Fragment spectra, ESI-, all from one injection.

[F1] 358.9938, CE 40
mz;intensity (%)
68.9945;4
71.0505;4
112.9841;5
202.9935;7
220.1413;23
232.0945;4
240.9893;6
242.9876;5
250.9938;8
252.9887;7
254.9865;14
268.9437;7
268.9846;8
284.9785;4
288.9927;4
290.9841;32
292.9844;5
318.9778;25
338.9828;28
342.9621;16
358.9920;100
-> Likely inorganic or metal-containing ion. A better scan would help confirm this. Observed at 7.1 min.

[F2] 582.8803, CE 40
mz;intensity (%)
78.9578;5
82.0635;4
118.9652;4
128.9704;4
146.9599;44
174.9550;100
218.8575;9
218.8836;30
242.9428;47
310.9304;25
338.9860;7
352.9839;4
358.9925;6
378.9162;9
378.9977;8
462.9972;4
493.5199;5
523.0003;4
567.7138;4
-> Likely inorganic or metal-containing ion. Observed at 7.1 min.

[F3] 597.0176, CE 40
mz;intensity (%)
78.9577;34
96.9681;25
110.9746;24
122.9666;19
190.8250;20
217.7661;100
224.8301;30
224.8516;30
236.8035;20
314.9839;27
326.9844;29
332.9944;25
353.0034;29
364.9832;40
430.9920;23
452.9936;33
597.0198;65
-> Likely inorganic or metal-containing ion. Observed at 7.1 min.

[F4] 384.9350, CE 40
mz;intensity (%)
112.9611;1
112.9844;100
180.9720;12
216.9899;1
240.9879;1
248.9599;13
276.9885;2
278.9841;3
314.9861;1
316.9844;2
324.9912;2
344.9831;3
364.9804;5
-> Probably not a sample metabolite as such: salt cluster ion, C6O6F9Na2-. Observed at 7.0 min.

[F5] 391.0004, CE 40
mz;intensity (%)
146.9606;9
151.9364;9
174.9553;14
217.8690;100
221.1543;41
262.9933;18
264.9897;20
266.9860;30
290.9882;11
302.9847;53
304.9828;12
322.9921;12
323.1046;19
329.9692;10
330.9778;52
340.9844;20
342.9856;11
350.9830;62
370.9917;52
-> Precursor loses HF to 370.9917, C2H4O2 to 330.9778. The spectrum may be mixed. Observed at 7.1 min.

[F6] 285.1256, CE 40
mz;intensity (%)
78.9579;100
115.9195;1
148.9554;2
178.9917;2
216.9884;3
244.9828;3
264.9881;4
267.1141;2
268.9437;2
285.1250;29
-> C14H22O4P-; most likely C14H23O4P as [M-H]-. No structure assigned. Likely class: Organic phosphoric acids and derivatives. Observed at 7.1 min.
Candidates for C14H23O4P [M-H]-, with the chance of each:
  (4-octylphenyl) dihydrogen phosphate, CCCCCCCCc1ccc(OP(=O)(O)O)cc1, p=9%
  (2,4-ditert-butylphenyl) dihydrogen phosphate, CC(C)(C)c1ccc(OP(=O)(O)O)c(C(C)(C)C)c1, p=7%
  something else, p=84%
Peak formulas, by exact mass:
  m/z 78.9579 O3P-
  m/z 285.1250 precursor

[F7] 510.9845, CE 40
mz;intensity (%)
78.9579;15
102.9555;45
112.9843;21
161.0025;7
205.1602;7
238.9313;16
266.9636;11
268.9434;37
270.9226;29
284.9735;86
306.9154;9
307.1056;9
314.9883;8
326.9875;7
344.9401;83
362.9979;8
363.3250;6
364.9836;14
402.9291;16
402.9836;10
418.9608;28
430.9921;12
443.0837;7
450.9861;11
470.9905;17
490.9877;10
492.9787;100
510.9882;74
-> Likely inorganic or metal-containing ion. The spectrum may be mixed. Observed at 7.1 min.

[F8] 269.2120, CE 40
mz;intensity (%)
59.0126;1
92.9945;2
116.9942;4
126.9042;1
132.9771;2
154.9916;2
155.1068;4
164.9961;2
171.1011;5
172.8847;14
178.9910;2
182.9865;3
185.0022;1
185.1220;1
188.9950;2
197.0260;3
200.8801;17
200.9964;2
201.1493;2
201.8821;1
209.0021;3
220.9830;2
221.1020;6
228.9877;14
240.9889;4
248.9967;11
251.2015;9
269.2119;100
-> Composition C16H29O3-; not identified further. Observed at 7.0 min.

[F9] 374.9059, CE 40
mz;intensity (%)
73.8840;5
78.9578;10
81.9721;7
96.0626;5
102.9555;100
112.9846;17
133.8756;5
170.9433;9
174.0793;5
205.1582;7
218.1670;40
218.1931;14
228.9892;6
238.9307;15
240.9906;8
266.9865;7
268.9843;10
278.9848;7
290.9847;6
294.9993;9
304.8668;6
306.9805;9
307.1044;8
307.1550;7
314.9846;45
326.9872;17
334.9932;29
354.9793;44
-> Likely inorganic or metal-containing ion. A better scan would help confirm this. The spectrum may be mixed. Observed at 7.1 min.

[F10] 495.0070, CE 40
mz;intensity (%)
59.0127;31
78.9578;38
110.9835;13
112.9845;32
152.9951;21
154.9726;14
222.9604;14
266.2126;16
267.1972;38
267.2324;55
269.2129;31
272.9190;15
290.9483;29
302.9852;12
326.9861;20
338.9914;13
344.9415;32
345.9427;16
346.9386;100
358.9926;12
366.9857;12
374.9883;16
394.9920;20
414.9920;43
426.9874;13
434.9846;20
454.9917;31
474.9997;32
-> Precursor loses HF to 474.9997. The spectrum may be mixed. Observed at 7.0 min.

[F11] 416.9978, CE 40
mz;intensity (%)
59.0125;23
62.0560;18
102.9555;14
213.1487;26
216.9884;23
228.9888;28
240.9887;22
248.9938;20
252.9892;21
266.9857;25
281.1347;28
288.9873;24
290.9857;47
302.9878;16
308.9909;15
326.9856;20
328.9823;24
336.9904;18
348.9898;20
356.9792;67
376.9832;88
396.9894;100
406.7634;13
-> Precursor loses HF to 396.9894. The spectrum may be mixed. Observed at 7.1 min.

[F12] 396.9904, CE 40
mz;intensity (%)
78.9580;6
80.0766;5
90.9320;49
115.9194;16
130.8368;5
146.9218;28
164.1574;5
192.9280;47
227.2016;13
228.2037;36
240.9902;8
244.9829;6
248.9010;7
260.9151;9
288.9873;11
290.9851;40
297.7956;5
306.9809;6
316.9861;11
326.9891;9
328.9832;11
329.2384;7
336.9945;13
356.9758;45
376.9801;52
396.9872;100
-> Likely inorganic or metal-containing ion. The spectrum may be mixed. Observed at 7.1 min.

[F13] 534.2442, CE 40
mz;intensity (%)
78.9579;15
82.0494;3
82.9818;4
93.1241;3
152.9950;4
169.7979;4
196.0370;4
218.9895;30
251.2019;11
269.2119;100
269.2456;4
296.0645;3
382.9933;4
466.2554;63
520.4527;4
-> Tentatively the lipid PE 16:0 (C21H42NO8P, [M-H+HCOONa]-). This ion alone may not settle the call. Observed at 7.1 min.
Peak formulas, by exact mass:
  m/z 78.9579 O3P-
  m/z 251.2019 C16H27O2-
  m/z 269.2119 C16H29O3-

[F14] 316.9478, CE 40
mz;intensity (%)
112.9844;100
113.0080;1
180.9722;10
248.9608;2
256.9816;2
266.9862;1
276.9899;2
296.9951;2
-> Probably not a sample metabolite as such: salt cluster ion, C5HO6F6Na2-. Observed at 7.0 min.

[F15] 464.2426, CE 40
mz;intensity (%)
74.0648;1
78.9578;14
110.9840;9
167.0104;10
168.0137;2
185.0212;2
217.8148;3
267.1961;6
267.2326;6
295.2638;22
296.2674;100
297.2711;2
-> Composition C21H39NO8P-; not identified further. A better scan would help confirm this. Some main peaks are unassigned, so the spectrum may be mixed. The spectrum may be mixed. Observed at 7.1 min.

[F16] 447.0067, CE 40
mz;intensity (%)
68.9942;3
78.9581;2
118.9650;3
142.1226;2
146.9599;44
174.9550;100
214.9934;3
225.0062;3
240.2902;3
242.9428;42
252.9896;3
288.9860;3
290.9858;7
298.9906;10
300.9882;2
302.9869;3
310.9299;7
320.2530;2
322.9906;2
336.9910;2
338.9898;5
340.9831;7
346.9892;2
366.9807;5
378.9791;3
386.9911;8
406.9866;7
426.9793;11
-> Likely inorganic or metal-containing ion. The spectrum may be mixed. Observed at 7.1 min.

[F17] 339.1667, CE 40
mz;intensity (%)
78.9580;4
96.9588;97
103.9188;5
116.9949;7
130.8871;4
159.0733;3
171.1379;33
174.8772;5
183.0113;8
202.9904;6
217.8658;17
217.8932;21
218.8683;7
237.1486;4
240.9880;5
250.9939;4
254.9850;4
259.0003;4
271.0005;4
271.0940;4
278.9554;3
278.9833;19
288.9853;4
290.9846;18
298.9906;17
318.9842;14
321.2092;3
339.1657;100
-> C15H31O4S2-; most likely C15H32O4S2 as [M-H]-. No structure assigned. A better scan would help confirm this. The spectrum may be mixed. Observed at 7.1 min.
Candidates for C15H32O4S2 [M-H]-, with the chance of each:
  CCCCCCCCCCCCSCCCOS(=O)(=O)O (in silico), p=14%
  something else, p=86%
Peak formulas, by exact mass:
  m/z 96.9588 HO4S-
  m/z 171.1379 C10H19O2-
  m/z 339.1657 precursor

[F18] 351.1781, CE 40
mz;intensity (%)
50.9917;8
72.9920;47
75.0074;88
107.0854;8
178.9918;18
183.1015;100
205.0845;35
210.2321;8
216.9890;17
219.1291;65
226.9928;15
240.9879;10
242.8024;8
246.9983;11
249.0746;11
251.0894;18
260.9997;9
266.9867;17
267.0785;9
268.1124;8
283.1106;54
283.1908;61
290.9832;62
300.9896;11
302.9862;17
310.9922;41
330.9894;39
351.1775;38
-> Ion formula probably C17H28NaO6-. This ion alone may not settle the call. Observed at 7.1 min.

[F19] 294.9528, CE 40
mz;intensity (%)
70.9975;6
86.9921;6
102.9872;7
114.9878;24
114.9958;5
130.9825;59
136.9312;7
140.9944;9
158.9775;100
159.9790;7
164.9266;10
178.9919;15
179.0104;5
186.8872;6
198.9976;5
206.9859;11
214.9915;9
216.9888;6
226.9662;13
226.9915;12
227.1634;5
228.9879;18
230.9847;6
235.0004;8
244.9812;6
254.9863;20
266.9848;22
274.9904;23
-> Likely inorganic or metal-containing ion. The spectrum may be mixed. Observed at 7.1 min.

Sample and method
Species: Edwardsiella tarda
MS platform: Agilent 6470A
Preparation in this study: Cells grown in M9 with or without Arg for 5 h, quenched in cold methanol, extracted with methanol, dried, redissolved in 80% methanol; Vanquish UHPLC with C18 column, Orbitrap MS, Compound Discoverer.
Medium: M9 minimal medium
Material: Bacterial cells
Treatment: control (no arginine)
Strain: ATCC 15947
Time: 5 h
Data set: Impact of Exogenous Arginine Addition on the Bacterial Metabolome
